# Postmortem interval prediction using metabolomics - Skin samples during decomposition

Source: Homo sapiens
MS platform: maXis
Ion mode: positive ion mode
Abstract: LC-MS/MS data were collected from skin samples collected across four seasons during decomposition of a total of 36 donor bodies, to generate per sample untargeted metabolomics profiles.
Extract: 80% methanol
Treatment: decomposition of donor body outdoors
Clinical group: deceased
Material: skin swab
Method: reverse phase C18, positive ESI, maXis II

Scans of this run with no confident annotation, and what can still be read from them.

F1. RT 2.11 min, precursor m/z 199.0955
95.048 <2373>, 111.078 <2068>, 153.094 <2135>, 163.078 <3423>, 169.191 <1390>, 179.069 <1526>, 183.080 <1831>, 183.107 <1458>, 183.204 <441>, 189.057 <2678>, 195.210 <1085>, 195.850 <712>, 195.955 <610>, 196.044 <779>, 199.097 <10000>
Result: Composition C10H15O4+; not identified further. This scan alone may not settle the call.

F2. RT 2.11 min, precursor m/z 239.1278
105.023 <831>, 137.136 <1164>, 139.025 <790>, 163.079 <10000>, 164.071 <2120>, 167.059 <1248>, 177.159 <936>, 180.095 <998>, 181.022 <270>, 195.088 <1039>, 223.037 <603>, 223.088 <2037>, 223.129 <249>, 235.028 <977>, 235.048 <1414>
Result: Composition C13H19O4+; not identified further. This scan alone may not settle the call. Much of the strong signal is not assigned to this ion.

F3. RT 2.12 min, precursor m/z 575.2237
217.122 <444>, 232.087 <430>, 233.085 <777>, 236.082 <333>, 249.093 <319>, 255.027 <340>, 255.112 <402>, 261.110 <1622>, 262.116 <479>, 269.111 <444>, 297.095 <388>, 299.144 <354>, 305.098 <354>, 337.103 <5527> <C18H18NaO5+>, 338.036 <451>, 338.106 <701>, 339.106 <458>, 364.972 <395>, 365.038 <513>, 365.136 <10000>, 365.269 <312>, 366.142 <2330>, 370.139 <340>, 377.052 <354>, 408.705 <444>, 409.135 <340>, 415.143 <409> <C22H23O8+>, 572.194 <361>
Result: C31H36NaO9+; most likely C31H36O9 as [M+Na]+. No structure assigned.

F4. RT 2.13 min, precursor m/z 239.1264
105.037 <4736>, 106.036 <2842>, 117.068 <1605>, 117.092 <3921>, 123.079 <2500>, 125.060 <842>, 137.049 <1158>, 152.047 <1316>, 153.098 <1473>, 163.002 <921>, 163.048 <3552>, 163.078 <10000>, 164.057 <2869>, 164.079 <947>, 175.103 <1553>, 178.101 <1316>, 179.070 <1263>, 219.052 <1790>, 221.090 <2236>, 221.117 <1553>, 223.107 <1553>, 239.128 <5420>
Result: Composition C13H19O4+; not identified further. This scan alone may not settle the call. Much of the strong signal is not assigned to this ion.

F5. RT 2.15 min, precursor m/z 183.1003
93.056 <1354> <C3H9O3+>, 93.069 <1598> <C7H9+>, 95.088 <1354>, 107.007 <1042>, 125.061 <2153> <C7H9O2+>, 137.097 <2153> <C9H13O+>, 155.071 <1458> <C8H11O3+>, 160.968 <556>, 166.084 <1632>, 183.100 <10000> <C10H15O3+ precursor>
Result: Ion formula probably C10H15O3+.
Chance of each structure for C10H14O3 [M+H]+: 8% 3-hydroxy-4,7,7-trimethylbicyclo[2.2.1]heptane-2,6-dione, CC1(C)C2C(=O)CC1(C)C(O)C2=O; 3% 2-(2-oxopropyl)-3-propan-2-yl-2H-furan-5-one, CC(=O)CC1OC(=O)C=C1C(C)C; 89% something else

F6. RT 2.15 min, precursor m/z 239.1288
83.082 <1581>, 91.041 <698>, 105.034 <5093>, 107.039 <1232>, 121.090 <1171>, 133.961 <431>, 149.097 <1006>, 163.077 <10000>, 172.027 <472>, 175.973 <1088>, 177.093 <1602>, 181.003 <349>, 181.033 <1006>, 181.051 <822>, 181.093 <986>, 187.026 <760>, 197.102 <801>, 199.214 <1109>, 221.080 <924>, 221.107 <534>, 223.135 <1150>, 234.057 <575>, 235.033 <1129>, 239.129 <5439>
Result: Composition C13H19O4+; not identified further. This scan alone may not settle the call.

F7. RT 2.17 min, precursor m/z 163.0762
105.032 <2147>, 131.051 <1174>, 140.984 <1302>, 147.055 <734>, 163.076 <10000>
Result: Composition C10H11O2+; not identified further. This scan alone may not settle the call.

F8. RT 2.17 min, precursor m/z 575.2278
185.080 <589>, 221.105 <461>, 227.093 <452> <C11H15O5+>, 232.162 <845>, 233.086 <1980>, 241.074 <504>, 243.081 <401> <C18H11O+>, 245.115 <537>, 261.081 <768>, 261.109 <5044> <C13H18NaO4+>, 262.109 <913>, 263.072 <606>, 303.112 <410>, 321.118 <572>, 337.103 <6826> <C18H18NaO5+>, 338.038 <452>, 338.112 <1399>, 339.125 <623> <C20H19O5+>, 365.068 <699> <C20H13O7+>, 365.137 <10000>, 366.136 <3115>, 367.149 <563> <C20H24NaO5+>, 381.091 <444> <C19H18NaO7+>, 399.123 <410> <C23H20NaO5+>, 422.087 <444>, 431.101 <427>, 476.103 <427>, 555.101 <495>
Result: C31H36NaO9+; most likely C31H36O9 as [M+Na]+. No structure assigned.
